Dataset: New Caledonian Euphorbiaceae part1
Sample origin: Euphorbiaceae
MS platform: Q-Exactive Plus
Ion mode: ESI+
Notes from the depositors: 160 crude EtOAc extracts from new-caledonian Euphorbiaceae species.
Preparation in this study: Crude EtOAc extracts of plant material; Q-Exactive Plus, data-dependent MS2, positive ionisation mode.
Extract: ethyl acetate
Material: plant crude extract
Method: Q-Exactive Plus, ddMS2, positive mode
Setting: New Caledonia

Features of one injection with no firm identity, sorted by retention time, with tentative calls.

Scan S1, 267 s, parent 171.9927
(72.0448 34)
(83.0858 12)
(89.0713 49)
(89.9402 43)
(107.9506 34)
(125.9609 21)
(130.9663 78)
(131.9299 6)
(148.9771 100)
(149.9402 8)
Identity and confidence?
Reads as inorganic or metal-containing ion. (p = 0.80)

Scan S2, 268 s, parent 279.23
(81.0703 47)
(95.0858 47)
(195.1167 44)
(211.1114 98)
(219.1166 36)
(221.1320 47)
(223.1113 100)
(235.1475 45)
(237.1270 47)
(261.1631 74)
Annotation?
Unassigned.

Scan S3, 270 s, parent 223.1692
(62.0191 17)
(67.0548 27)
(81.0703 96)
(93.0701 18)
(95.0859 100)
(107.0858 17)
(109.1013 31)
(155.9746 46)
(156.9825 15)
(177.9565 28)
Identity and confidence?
Small ions: 109.1013 C8H13+, 107.0858 C8H11+, 95.0859 C7H11+, 93.0701 C7H9+, 81.0703 C6H9+, 67.0548 C5H7+.

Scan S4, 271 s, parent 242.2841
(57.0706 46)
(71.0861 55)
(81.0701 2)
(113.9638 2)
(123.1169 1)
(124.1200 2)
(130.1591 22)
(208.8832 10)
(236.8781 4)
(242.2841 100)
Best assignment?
Small ions: 130.1591 C8H20N+, 71.0861 C5H11+, 57.0706 C4H9+.

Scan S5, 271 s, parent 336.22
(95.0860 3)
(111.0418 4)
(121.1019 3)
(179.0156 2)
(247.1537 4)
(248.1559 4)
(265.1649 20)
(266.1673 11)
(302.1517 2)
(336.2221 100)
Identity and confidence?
Small ions: 95.0860 C7H11+.

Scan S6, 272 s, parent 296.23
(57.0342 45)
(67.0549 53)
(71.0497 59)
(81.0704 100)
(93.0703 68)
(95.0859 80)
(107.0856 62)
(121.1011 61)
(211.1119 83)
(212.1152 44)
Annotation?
The ion is C18H31O3+. The selected precursor is its M+1 isotope peak. (p = 0.90)

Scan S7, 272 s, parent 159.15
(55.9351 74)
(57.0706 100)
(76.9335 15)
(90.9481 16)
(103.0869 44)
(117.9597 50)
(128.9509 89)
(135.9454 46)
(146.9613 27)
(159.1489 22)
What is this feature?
Small ions: 103.0869 C4H11N2O+.

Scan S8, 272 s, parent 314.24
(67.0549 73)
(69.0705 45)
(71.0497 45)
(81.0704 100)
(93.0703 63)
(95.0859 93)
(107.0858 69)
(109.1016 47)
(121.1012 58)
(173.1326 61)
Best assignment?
Small ions: 109.1016 C8H13+, 107.0858 C8H11+, 95.0859 C7H11+, 93.0703 C7H9+, 81.0704 C6H9+, 71.0497 C4H7O+, 69.0705 C5H9+, 67.0549 C5H7+.

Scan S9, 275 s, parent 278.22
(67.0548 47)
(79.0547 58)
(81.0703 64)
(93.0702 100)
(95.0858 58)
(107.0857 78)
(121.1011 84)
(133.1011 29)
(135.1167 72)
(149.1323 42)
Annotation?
Best ion formula, uncertain: C18H29O2+. The selected precursor is its M+1 isotope peak. (p = 0.72)

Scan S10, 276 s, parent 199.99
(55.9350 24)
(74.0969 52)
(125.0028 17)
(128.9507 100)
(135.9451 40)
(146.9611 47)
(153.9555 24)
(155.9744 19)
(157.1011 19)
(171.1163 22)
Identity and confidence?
Probably not a sample metabolite as such: iron adduct ion, FeC4H13O3Cl+. (p = 0.94)

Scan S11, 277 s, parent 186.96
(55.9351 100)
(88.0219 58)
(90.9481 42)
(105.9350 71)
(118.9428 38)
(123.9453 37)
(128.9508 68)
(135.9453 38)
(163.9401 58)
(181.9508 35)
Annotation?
Reads as inorganic or metal-containing ion. (p = 0.80)

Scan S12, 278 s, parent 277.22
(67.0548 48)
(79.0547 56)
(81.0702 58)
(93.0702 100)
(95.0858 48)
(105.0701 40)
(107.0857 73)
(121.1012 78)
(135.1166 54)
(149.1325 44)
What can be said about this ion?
Small ions: 67.0548 C5H7+.

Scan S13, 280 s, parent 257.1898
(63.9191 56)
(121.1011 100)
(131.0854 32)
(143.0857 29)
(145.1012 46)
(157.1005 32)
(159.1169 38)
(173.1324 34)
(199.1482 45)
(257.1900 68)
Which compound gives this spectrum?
Small ions: 173.1324 C13H17+, 159.1169 C12H15+, 145.1012 C11H13+, 143.0857 C11H11+, 131.0854 C10H11+.

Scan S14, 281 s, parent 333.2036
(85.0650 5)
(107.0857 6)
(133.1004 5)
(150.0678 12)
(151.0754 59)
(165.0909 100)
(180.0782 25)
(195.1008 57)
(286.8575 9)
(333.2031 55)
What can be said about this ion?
Small ions: 107.0857 C8H11+, 85.0650 C5H9O+.

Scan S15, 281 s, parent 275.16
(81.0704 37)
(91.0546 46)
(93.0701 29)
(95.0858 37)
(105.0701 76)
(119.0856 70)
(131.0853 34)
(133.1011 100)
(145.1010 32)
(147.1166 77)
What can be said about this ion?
Small ions: 147.1166 C11H15+, 119.0856 C9H11+, 105.0701 C8H9+, 95.0858 C7H11+, 93.0701 C7H9+, 91.0546 C7H7+, 81.0704 C6H9+.

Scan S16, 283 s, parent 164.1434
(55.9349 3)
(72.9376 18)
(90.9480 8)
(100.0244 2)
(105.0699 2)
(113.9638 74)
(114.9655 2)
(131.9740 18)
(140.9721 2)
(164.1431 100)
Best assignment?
Reads as inorganic or metal-containing ion. (p = 0.80)

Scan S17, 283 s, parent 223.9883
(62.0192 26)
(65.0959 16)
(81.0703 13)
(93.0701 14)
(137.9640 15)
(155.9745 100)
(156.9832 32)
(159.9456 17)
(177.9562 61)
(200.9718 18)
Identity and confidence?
Reads as inorganic or metal-containing ion. (p = 0.80)

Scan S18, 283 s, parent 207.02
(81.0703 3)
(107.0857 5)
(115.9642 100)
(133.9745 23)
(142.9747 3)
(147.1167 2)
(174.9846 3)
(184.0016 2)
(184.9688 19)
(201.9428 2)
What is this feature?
Reads as inorganic or metal-containing ion. (p = 0.80)

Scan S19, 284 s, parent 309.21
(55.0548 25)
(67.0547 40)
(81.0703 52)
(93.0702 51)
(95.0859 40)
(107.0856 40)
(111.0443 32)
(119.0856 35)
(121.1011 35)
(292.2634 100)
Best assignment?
Small ions: 119.0856 C9H11+, 107.0856 C8H11+, 95.0859 C7H11+, 93.0702 C7H9+, 81.0703 C6H9+, 67.0547 C5H7+, 55.0548 C4H7+.

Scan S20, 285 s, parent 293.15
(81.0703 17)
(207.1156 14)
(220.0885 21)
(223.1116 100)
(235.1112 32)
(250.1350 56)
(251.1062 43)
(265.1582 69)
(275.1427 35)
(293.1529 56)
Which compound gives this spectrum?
Small ions: 81.0703 C6H9+.

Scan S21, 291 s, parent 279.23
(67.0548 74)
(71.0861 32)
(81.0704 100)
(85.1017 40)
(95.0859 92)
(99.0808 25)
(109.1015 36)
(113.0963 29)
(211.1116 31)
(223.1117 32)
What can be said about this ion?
Small ions: 113.0963 C7H13O+, 99.0808 C6H11O+, 85.1017 C6H13+, 71.0861 C5H11+, 67.0548 C5H7+.

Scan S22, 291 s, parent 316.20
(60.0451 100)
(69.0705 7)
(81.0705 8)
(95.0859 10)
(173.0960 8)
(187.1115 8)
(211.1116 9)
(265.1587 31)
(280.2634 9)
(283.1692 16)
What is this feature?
Small ions: 95.0859 C7H11+, 81.0705 C6H9+, 69.0705 C5H9+, 60.0451 C2H6NO+.

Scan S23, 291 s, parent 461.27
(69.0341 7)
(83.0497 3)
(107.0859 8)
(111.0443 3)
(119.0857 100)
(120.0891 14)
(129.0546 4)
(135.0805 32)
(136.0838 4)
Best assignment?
Small ions: 135.0805 C9H11O+, 119.0857 C9H11+, 107.0859 C8H11+, 69.0341 C4H5O+.

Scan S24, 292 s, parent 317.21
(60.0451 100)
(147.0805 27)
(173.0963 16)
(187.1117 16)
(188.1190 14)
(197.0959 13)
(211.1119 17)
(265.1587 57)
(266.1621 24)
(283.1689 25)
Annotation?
Small ions: 60.0451 C2H6NO+.

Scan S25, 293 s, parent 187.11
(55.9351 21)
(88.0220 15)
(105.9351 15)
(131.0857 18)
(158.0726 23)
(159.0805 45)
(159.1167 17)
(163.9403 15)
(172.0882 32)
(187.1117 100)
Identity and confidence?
Small ions: 159.1167 C12H15+, 131.0857 C10H11+.

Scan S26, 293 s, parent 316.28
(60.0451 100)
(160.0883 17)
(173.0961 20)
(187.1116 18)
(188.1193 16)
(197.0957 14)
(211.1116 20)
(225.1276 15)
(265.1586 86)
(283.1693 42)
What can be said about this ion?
Small ions: 60.0451 C2H6NO+.

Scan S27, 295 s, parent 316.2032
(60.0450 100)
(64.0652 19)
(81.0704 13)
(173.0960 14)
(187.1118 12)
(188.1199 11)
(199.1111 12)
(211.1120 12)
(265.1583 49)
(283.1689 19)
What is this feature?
Probably not a sample metabolite as such: calcium adduct ion, CaC14H32N2O3+. (p = 0.51)

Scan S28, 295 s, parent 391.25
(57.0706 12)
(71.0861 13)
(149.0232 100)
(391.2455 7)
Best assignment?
Small ions: 71.0861 C5H11+, 57.0706 C4H9+.

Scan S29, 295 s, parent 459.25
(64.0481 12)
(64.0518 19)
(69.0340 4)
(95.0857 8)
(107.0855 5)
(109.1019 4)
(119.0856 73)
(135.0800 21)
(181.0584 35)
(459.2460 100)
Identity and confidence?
Small ions: 119.0856 C9H11+, 109.1019 C8H13+, 107.0855 C8H11+, 95.0857 C7H11+.

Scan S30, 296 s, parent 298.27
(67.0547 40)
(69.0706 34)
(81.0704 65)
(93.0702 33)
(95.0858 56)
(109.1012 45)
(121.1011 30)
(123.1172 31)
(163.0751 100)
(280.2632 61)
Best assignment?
Small ions: 95.0858 C7H11+, 93.0702 C7H9+, 81.0704 C6H9+, 67.0547 C5H7+.

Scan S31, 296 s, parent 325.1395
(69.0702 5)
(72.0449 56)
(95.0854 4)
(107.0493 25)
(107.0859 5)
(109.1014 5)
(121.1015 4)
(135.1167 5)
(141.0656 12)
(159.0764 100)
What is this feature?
Small ions: 159.0764 C6H11N2O3+, 141.0656 C6H9N2O2+, 107.0493 C7H7O+, 72.0449 C3H6NO+.

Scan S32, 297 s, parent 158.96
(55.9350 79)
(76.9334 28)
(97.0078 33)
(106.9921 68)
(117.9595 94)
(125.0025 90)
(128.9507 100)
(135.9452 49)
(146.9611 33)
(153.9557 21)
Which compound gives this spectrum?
Probably not a sample metabolite as such: calcium adduct ion, CaC4H2NO2Na+. (p = 0.69)

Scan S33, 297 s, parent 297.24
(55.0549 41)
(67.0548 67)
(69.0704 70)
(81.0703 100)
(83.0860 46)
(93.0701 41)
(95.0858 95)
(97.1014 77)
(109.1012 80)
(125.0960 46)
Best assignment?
Small ions: 97.1014 C7H13+, 95.0858 C7H11+, 93.0701 C7H9+, 83.0860 C6H11+, 81.0703 C6H9+, 69.0704 C5H9+, 67.0548 C5H7+, 55.0549 C4H7+.

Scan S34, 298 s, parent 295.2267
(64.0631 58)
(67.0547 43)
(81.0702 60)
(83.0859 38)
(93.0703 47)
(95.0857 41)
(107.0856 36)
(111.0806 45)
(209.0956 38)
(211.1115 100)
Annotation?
Small ions: 111.0806 C7H11O+, 107.0856 C8H11+, 95.0857 C7H11+, 93.0703 C7H9+, 83.0859 C6H11+, 81.0702 C6H9+, 67.0547 C5H7+.
